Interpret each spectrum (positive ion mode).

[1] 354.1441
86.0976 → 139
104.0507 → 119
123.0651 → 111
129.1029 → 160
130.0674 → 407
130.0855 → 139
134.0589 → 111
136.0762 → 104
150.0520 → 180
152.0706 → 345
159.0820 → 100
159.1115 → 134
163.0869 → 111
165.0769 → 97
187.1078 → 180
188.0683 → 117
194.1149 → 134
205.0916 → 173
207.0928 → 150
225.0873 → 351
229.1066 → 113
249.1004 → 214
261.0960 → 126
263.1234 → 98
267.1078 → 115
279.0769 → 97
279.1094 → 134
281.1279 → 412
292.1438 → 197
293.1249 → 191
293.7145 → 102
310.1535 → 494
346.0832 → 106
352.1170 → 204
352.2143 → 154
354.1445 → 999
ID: C19H20N3O4+; most likely C19H19N3O4 as [M+H]+. No structure assigned. A better scan would help confirm this. Retention time: 2.1 min.
Structure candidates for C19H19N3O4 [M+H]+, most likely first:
- Cc1ncc(CO)c(C2NC(C(=O)O)Cc3c2[nH]c2ccccc32)c1O, p=0.33
- Cc1ncc(CO)c(C=NC(Cc2c[nH]c3ccccc23)C(=O)O)c1O, p=0.07
- not listed, p=0.60

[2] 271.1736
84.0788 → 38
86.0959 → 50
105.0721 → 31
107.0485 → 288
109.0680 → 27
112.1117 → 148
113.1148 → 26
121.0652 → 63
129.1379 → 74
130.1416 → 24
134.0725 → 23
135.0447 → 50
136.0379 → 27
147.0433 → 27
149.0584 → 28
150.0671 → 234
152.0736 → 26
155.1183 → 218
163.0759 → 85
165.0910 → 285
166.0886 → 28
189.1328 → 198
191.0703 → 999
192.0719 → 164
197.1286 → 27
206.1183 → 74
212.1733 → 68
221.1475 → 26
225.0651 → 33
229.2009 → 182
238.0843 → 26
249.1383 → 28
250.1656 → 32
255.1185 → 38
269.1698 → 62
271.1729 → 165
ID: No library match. No formula scored well. Low-mass fragments fit 129.1379 C7H17N2+, 112.1117 C7H14N+, 86.0959 C5H12N+. Retention time: 2.0 min.

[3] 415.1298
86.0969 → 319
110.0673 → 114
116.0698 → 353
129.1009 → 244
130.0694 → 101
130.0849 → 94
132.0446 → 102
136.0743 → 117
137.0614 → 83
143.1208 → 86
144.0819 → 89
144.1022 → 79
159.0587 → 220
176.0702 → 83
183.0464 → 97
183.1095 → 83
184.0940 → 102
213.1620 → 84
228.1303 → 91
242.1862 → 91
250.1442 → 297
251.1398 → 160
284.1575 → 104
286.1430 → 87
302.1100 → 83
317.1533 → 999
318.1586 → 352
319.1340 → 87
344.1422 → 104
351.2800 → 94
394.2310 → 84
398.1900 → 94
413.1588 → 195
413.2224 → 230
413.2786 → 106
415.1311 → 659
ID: Tentatively CCC(=O)SCCNC(=O)CCNC(=O)C(O)C(C)(C)COP(=O)(O)O (C14H27N2O8PS, [M+H]+). Likely class: Carboxylic acids and derivatives. A better scan would help confirm this. Retention time: 1.9 min.
Structure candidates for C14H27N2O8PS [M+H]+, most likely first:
- CCC(=O)SCCNC(=O)CCNC(=O)C(O)C(C)(C)COP(=O)(O)O, p=0.68
- not listed, p=0.32

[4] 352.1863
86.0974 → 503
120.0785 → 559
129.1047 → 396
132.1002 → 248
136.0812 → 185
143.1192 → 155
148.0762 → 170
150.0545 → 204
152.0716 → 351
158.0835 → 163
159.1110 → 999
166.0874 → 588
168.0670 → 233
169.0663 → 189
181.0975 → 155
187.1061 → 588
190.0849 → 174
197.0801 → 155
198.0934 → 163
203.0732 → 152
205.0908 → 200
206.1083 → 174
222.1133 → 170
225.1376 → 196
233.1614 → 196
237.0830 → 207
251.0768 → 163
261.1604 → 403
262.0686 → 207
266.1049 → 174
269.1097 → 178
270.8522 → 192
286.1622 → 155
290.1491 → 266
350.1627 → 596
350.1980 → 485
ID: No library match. No formula scored well. Low-mass fragments fit 152.0716 C8H10NO2+, 143.1192 C7H15N2O+, 86.0974 C5H12N+. Commonly read as 86.0974 (leucine or isoleucine immonium), though other structures fit. Retention time: 2.0 min.

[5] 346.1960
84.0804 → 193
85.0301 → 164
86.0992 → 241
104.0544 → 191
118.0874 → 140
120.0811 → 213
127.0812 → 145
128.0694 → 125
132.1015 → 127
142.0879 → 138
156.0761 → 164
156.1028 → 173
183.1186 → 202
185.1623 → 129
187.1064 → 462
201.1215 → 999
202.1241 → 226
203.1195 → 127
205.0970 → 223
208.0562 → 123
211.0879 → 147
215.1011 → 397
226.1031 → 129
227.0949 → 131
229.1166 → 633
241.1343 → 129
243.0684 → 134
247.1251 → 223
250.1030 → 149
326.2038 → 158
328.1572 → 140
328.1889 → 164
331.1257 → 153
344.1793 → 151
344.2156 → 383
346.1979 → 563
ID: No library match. No formula scored well. Low-mass fragments fit 156.1028 C8H14NO2+, 120.0811 C8H10N+, 84.0804 C5H10N+. Commonly read as 120.0811 (phenylalanine immonium), 84.0804 (lysine or pipecolate immonium), though other structures fit. Retention time: 1.9 min.

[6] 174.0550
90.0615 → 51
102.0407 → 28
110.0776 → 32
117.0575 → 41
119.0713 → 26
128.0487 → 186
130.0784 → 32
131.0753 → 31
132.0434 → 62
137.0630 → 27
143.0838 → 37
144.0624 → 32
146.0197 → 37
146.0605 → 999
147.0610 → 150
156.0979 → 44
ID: The ion is C10H8NO2+. A better scan would help confirm this. Retention time: 2.0 min.
Structure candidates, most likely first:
- N-Phenylmaleimide, O=C1C=CC(=O)N1c1ccccc1 as [M+H]+, p=0.08
- (2-oxo-2,3-dihydro-1H-indol-3-yl)acetic acid, O=C(O)CC1C(O)=Nc2ccccc21 as [M+H-H2O]+, p=0.05
- not listed, p=0.87

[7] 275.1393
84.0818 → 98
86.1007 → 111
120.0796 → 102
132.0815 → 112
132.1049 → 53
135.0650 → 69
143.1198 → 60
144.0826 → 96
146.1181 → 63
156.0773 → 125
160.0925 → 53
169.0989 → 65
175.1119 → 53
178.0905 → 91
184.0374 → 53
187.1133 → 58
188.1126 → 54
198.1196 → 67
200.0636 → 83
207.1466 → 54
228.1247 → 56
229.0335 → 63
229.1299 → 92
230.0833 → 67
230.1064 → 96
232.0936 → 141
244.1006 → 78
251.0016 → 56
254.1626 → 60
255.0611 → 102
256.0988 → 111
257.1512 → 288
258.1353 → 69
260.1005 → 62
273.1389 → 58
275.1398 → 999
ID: Ion formula probably C15H19N2O3+. Retention time: 1.9 min.

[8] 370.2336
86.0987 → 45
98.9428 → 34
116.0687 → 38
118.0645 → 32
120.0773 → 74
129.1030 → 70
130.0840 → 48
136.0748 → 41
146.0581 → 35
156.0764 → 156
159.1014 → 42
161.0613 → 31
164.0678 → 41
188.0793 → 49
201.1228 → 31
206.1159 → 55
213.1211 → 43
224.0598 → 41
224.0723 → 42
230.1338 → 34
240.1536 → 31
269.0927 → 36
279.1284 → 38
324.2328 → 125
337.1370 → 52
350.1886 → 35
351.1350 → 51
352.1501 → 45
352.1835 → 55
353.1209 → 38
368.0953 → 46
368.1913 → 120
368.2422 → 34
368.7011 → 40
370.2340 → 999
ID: Ion formula probably C18H32N3O5+. A better scan would help confirm this. Retention time: 2.0 min.

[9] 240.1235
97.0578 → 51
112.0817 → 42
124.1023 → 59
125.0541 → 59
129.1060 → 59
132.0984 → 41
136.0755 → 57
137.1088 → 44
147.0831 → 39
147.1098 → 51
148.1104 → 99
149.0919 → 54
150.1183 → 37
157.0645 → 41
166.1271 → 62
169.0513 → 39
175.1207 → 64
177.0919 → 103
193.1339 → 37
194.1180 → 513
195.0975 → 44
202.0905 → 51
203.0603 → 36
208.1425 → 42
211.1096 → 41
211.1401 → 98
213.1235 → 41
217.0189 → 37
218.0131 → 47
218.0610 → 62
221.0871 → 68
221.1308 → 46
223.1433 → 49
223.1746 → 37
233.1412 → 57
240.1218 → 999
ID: Main product ions: 194.1180 C11H16NO2+, 177.0919 C11H13O2+. C12H18NO4+; most likely C12H17NO4 as [M+H]+. No structure assigned. Retention time: 1.9 min.

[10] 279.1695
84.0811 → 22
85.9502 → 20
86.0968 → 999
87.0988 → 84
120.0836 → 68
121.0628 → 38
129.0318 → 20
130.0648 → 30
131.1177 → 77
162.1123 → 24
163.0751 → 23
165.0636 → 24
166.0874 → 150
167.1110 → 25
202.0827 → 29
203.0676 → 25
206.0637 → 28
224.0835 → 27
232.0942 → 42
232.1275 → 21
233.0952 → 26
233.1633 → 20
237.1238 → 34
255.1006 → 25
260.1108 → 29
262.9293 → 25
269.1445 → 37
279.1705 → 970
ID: Tentatively H-Ile-Phe, CCC(C)C(N)C(=O)NC(Cc1ccccc1)C(=O)O or a related isomer (C15H22N2O3, [M+H]+). Likely class: Carboxylic acids and derivatives. Retention time: 2.1 min.
Structure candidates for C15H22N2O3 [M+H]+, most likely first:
- H-Ile-Phe, CCC(C)C(N)C(=O)NC(Cc1ccccc1)C(=O)O, p=0.33
- H-Leu-Phe-OH, CC(C)CC(N)C(=O)NC(Cc1ccccc1)C(=O)O, p=0.22
- not listed, p=0.45

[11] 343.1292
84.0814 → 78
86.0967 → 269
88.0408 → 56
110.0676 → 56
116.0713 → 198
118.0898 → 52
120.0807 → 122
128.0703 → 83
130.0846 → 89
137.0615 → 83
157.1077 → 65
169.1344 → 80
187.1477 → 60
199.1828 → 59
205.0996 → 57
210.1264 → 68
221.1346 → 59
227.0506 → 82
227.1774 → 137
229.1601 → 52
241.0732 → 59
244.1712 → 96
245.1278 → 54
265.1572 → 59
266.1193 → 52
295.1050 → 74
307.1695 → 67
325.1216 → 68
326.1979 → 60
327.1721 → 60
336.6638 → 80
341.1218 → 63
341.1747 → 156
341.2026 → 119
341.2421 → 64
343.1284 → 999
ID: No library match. No formula scored well. Low-mass fragments fit 120.0807 C8H10N+, 116.0713 C5H10NO2+, 86.0967 C5H12N+. Commonly read as 120.0807 (phenylalanine immonium), 86.0967 (leucine or isoleucine immonium), though other structures fit. Retention time: 2.0 min.

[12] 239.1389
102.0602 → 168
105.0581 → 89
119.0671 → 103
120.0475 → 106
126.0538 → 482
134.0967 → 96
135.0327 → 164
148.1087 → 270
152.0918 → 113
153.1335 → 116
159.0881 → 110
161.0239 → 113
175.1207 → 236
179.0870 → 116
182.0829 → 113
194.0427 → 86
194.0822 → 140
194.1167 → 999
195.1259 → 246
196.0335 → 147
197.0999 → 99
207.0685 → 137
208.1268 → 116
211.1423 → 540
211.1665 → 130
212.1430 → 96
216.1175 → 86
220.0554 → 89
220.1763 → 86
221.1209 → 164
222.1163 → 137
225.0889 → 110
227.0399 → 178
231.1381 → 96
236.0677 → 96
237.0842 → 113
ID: Main product ions: 194.1167 C11H16NO2+, 194.0822 C10H12NO3+, 126.0538 C6H8NO2+. Ion formula probably C12H19N2O3+. Retention time: 1.9 min.

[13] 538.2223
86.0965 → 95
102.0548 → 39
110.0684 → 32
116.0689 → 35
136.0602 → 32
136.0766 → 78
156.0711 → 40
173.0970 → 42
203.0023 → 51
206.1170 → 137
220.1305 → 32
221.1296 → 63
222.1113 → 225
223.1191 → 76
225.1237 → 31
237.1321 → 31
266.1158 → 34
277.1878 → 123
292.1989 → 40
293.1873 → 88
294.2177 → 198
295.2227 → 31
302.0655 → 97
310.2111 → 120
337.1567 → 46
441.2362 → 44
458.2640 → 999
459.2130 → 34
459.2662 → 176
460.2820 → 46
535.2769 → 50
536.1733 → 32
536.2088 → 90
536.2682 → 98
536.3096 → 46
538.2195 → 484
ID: C25H36N3O8S+; most likely C25H35N3O8S as [M+H]+. No structure assigned. Retention time: 2.1 min.

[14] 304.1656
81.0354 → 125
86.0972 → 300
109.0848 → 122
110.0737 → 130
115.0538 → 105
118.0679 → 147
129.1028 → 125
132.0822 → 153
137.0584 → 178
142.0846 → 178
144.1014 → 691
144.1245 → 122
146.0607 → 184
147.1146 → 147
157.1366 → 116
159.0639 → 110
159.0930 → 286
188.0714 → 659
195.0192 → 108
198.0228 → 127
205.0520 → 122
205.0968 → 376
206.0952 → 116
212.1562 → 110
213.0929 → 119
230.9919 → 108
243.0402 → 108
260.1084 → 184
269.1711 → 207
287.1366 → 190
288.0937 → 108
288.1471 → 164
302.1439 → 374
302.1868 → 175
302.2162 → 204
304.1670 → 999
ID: Likely Val-trp, CC(C)C(N)C(=O)NC(Cc1c[nH]c2ccccc12)C(=O)O or a close isomer (C16H21N3O3, [M+H]+). Retention time: 1.9 min.

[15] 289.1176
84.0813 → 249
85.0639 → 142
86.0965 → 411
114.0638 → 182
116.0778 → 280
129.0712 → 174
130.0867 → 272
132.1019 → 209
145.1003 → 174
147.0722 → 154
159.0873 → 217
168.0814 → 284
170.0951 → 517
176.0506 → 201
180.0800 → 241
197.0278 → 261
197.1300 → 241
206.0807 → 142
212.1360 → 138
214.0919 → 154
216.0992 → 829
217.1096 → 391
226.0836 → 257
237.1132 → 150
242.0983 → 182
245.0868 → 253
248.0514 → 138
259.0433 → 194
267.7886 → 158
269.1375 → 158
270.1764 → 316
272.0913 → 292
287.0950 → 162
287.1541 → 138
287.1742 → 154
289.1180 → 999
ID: Ion formula probably C15H17N2O4+. A better scan would help confirm this. Retention time: 1.9 min.

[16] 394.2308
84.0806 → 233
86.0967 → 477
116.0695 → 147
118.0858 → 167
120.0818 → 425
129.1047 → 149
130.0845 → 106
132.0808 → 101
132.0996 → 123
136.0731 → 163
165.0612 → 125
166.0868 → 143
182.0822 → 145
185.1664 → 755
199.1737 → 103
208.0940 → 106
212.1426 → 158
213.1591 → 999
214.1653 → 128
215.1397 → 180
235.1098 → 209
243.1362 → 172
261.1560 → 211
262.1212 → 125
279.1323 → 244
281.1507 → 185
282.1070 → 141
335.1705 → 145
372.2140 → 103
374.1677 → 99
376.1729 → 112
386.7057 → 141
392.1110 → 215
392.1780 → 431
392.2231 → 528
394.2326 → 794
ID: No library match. No formula scored well. Low-mass fragments fit 120.0818 C8H10N+, 86.0967 C5H12N+, 84.0806 C5H10N+. Commonly read as 120.0818 (phenylalanine immonium), 86.0967 (leucine or isoleucine immonium), 84.0806 (lysine or pipecolate immonium), though other structures fit. Retention time: 1.9 min.

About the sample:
Organism or sample type: Mus musculus
MS platform: maXis
Sample metadata: material: cecum
Title: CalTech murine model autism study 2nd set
